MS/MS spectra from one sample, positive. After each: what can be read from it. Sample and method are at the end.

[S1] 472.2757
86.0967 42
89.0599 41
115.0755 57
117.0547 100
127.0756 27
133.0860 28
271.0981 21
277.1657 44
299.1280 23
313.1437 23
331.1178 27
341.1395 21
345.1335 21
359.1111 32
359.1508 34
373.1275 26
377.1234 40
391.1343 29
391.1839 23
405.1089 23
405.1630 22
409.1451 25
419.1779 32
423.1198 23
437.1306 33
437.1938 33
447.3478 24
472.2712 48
Best ion formula, uncertain: C20H42NO11+. Some main peaks are unassigned, so the spectrum may be mixed. tR 316 s.

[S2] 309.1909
83.0494 6 C5H7O+
89.0599 73 C4H9O2+
97.1014 4
101.0599 8 C5H9O2+
115.0755 100 C6H11O2+ (C8H18O5 lost)
127.0755 38 C7H11O2+ (C7H18O5 lost)
133.0861 26 C6H13O3+ (C8H16O4 lost)
149.0600 4 C9H9O2+ (C5H20O5 lost)
177.1125 12 C8H17O4+ (C6H12O3 lost)
227.0493 3
277.1651 9 C13H25O6+ (CH4O lost)
Best ion formula, uncertain: C14H29O7+. Another ion of the same compound would help confirm this. Estimated probability 0.68. tR 316 s.

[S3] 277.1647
83.0494 13 C5H7O+ (C8H18O5 lost)
86.0603 3
89.0599 82 C4H9O2+ (C9H16O4 lost)
93.0701 4 C7H9+ (C6H16O6 lost)
99.0443 4
101.0598 14 C5H9O2+ (C8H16O4 lost)
120.0809 4
127.0756 100 C7H11O2+ (C6H14O4 lost)
133.0861 28 C6H13O3+ (C7H12O3 lost)
143.0860 4
145.1011 4
157.1006 4
171.1178 4
177.0907 3
177.1133 10 C8H17O4+ (C5H8O2 lost)
185.0966 4
189.0913 5 C12H13O2+ (CH12O4 lost)
199.0760 4
203.1062 4
217.0871 3
217.1210 5
218.1181 9
230.9790 48
231.1016 5
231.1375 4
245.1277 3
258.9740 19
259.1342 4
Best ion formula, uncertain: C13H25O6+. Estimated probability 0.80. tR 317 s.

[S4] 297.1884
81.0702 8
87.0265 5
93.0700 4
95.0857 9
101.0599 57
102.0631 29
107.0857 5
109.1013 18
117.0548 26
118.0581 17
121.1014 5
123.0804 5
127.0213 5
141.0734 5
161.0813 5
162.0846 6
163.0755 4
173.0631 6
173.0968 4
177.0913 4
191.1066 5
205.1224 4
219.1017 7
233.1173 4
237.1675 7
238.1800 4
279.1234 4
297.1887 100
Neutral losses: C2H4O2 to 237.1675. Small ions: 123.0804 C8H11O+, 121.1014 C9H13+, 109.1013 C8H13+, 107.0857 C8H11+, 101.0599 C5H9O2+, 95.0857 C7H11+, 93.0700 C7H9+, 81.0702 C6H9+. No formula scored well. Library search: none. tR 317 s.

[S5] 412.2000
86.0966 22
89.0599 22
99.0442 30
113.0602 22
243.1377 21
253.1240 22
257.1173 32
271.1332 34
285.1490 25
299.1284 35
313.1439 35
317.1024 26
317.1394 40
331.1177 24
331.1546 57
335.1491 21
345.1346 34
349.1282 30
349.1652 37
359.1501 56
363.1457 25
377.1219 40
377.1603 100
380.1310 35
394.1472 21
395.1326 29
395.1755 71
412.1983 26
Small ions: 113.0602 C6H9O2+, 99.0442 C5H7O2+, 89.0599 C4H9O2+, 86.0966 C5H12N+. No formula scored well. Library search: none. tR 322 s.

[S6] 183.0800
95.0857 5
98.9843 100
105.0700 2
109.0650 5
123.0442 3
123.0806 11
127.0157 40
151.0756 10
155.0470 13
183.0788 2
Small ions: 109.0650 C7H9O+. No formula scored well. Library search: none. tR 322 s.

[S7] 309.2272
89.0599 11 C4H9O2+
99.0806 7 C6H11O+
115.0756 11 C6H11O2+ (C9H22O4 lost)
117.0912 100 C6H13O2+ (C9H20O4 lost)
119.0858 5 C9H11+ (C6H22O6 lost)
127.0756 5 C7H11O2+ (C8H22O4 lost)
145.1016 5 C11H13+ (C4H20O6 lost)
157.1018 6 C12H13+ (C3H20O6 lost)
159.1172 6 C12H15+ (C3H18O6 lost)
161.0962 7 C11H13O+ (C4H20O5 lost)
175.0757 6
175.1120 7
175.1332 17 C9H19O3+ (C6H14O3 lost)
185.0963 6
189.0910 9
203.1066 10
217.0860 5
217.1219 8
231.1015 11
245.1171 8
249.0332 23
249.1138 6
263.1289 6
273.1495 6
277.1134 6
291.1235 10
291.1604 5
309.2234 8
[M+H]+ of C15H32O6; a weak lead is PPG (5), CC(O)COC(C)COC(C)COC(C)COC(C)CO or something close to it. Estimated probability 0.55. tR 325 s.

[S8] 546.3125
84.0446 23
84.0810 34
86.0967 81
89.0599 81 C4H9O2+
93.0701 19 C7H9+
95.0494 18 C6H7O+
99.0442 54 C5H7O2+
109.0652 28 C7H9O+
115.0392 18 C5H7O3+
115.0757 67 C6H11O2+
116.0707 22
117.0551 43 C5H9O3+
120.0808 31
125.0601 17 C7H9O2+
127.0757 25 C7H11O2+
129.1024 23
130.1593 18
133.0862 56 C6H13O3+
153.0549 17 C8H9O3+
155.0708 16 C8H11O3+
159.0657 100 C7H11O4+
159.0792 17
167.0711 17 C9H11O3+
177.1127 28 C8H17O4+
313.1066 17
447.3464 22
511.1881 21
528.2336 18
Best ion formula, uncertain: C23H48NO13+. A better scan would help confirm this. Estimated probability 0.82. tR 325 s.

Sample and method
Source given for the study: environmental samples
Mass spectrometer: Q Exactive
Preparation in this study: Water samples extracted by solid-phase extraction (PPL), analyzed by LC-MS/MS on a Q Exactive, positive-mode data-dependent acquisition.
Setting: coral reef, Moorea
Material: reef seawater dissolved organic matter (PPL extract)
Extract: solid-phase extraction (PPL)
Data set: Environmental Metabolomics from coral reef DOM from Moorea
